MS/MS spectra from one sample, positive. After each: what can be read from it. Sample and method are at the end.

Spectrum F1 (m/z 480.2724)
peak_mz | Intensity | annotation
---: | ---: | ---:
280.2685 | 3 | 
339.2523 | 100 | C20H35O4+ (loss of C2H8NO4P)
420.1844 | 4 | 
463.3773 | 2 | 
471.8204 | 3 | 
480.2679 | 53 | C22H43NO8P+ (precursor)
ID: Ion formula C22H43NO8P+; adduct and structure open. Class: Glycerophospholipids. A better scan would help confirm this. (p = 0.92). Retention time: 1.3 min.

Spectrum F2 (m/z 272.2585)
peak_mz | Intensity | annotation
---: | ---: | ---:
87.0446 | 10 | C4H7O2+ (loss of C12H27N)
212.2357 | 44 | C14H30N+ (loss of C2H4O2)
219.2061 | 5 | 
230.2447 | 5 | 
237.1501 | 2 | 
237.2171 | 3 | 
254.2443 | 3 | 
255.1240 | 2 | 
255.2269 | 11 | 
272.2562 | 100 | C16H34NO2+ (precursor)
ID: [M+H]+ of C16H33NO2; a weak lead is N-dodecyl-N-(2-hydroxyethyl)acetamide, CCCCCCCCCCCCN(CCO)C(C)=O or something close to it. A better scan would help confirm this. (p = 0.57). Retention time: 1.3 min.
Chance of each structure for C16H33NO2 [M+H]+: N-dodecyl-N-(2-hydroxyethyl)acetamide, CCCCCCCCCCCCN(CCO)C(C)=O 0.57; not listed 0.43

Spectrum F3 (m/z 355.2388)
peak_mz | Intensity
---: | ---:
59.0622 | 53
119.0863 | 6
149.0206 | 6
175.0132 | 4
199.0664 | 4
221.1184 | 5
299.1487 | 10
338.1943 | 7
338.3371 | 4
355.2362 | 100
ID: Ion formula probably C22H31N2O2+. This ion alone may not settle the call. Retention time: 1.3 min.

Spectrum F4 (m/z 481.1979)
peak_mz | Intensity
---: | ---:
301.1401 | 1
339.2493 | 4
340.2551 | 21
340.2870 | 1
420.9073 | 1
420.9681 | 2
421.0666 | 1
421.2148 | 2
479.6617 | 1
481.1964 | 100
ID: Ion formula probably C26H34KO6+. This ion alone may not settle the call. Retention time: 1.3 min.

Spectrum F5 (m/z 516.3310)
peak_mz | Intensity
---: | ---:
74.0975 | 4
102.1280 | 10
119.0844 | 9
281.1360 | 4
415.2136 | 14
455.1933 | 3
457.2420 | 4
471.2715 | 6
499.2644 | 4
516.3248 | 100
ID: Precursor loses C2H7N to 471.2715. Small ions: 102.1280 C6H16N+. Retention time: 1.3 min.

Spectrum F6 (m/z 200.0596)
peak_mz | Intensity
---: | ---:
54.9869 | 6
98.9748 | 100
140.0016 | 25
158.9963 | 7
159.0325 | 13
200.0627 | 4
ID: Probably not a sample metabolite as such: calcium adduct ion, CaC7H14NO3+. (p = 0.58). Retention time: 1.4 min.

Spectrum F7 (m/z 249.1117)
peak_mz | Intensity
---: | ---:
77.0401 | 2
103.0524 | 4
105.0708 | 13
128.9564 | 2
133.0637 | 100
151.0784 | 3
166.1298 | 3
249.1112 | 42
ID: Ranked ion formulas (unconfirmed): C14H17O4+ 0.93. The first would be C14H16O4 as [M+H]+. If C14H17O4+: fragments: 133.0637 C9H9O+, 105.0708 C8H9+. Retention time: 1.4 min.

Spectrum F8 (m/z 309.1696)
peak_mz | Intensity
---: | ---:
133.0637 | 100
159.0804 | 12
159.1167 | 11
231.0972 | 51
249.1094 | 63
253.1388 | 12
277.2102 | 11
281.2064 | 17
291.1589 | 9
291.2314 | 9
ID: Ion formula probably C17H25O5+. A better scan would help confirm this. Retention time: 1.4 min.

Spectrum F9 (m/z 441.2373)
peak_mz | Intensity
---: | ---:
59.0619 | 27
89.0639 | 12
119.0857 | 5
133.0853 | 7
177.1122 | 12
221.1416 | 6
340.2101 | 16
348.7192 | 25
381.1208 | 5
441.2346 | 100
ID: Small ions: 119.0857 C9H11+. Retention time: 1.4 min.

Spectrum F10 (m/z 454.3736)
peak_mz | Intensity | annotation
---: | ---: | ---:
89.0599 | 5 | C4H9O2+
133.0841 | 7 | 
177.1142 | 4 | C11H15NO+•
283.1749 | 33 | C12H27O7+ (loss of C11H25N)
287.2516 | 3 | 
311.2487 | 3 | 
413.2611 | 5 | 
437.3449 | 33 | C23H49O7+ (loss of NH3)
437.4410 | 3 | 
454.3754 | 100 | C23H52NO7+ (precursor)
ID: Ion C23H52NO7+, likely [M+NH4]+ of C23H48O7; structure open. Class: Organooxygen compounds. A better scan would help confirm this. (p = 0.81). Retention time: 1.4 min.
Chance of each structure for C23H48O7 [M+NH4]+: CCCCCCCCCCCOCCOCCOCCOCCOCCOCCO 0.36; not listed 0.64

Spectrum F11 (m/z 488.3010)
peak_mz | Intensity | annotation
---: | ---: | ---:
119.0854 | 21 | C9H11+
133.0646 | 22 | C9H9O+
135.0816 | 9 | 
231.1033 | 6 | C17H13N+•
233.1206 | 4 | 
249.1097 | 49 | 
309.1693 | 12 | C17H25O5+ (loss of C11H17NO)
415.2121 | 31 | C24H31O6+ (loss of C4H11N)
471.2714 | 48 | C28H39O6+ (loss of NH3)
488.2986 | 100 | C28H42NO6+ (precursor)
ID: Ion formula probably C28H42NO6+. (p = 0.89). Retention time: 1.4 min.

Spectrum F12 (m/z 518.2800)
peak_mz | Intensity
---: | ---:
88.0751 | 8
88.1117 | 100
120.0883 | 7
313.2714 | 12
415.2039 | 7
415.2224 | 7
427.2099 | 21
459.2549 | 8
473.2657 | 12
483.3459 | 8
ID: Small ions: 88.1117 C5H14N+, 88.0751 C4H10NO+. Retention time: 1.4 min.

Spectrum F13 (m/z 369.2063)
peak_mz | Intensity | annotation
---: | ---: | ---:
119.0850 | 51 | C9H11+
133.0621 | 10 | 
135.0757 | 3 | 
266.9805 | 5 | 
268.1715 | 12 | 
301.1385 | 6 | 
309.1855 | 10 | C21H25O2+ (loss of C2H4O2)
327.0754 | 6 | 
328.1873 | 8 | 
369.2045 | 100 | C23H29O4+ (precursor)
ID: Ion formula probably C23H29O4+. A better scan would help confirm this. (p = 0.80). Retention time: 1.4 min.

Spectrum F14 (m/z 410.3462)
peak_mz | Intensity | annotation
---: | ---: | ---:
89.0603 | 9 | 
132.1375 | 6 | 
133.0869 | 17 | 
195.1180 | 8 | 
239.1474 | 61 | C10H23O6+ (loss of C11H25N)
268.1606 | 8 | 
350.1663 | 11 | 
393.2592 | 13 | 
393.3187 | 77 | C21H45O6+ (loss of NH3)
410.3450 | 100 | C21H48NO6+ (precursor)
ID: Ion C21H48NO6+, likely [M+NH4]+ of C21H44O6; structure open. Class: Organooxygen compounds. A better scan would help confirm this. (p = 0.92). Retention time: 1.4 min.
Chance of each structure for C21H44O6 [M+NH4]+: 2-[2-[2-[2-(2-undecoxyethoxy)ethoxy]ethoxy]ethoxy]ethanol, CCCCCCCCCCCOCCOCCOCCOCCOCCO 0.42; CCCCCCCC(C)CCOCCOCCOCCOCCOCCO 0.03; CC(C)CCCCCCCCOCCOCCOCCOCCOCCO 0.03; not listed 0.52

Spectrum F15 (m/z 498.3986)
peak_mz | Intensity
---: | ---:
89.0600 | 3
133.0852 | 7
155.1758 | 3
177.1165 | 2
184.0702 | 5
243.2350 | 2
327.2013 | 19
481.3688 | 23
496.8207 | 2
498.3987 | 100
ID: Ion formula C25H56NO8+; adduct and structure open. A better scan would help confirm this. Retention time: 1.4 min.

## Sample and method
Organism: Mus musculus
Study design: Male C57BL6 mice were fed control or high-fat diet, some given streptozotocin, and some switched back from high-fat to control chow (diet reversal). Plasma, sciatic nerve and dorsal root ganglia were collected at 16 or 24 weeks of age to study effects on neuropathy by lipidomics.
Material: sciatic nerve
Treatment: control diet
Time: 16 weeks of age
Strain: C57BL/6
Dataset: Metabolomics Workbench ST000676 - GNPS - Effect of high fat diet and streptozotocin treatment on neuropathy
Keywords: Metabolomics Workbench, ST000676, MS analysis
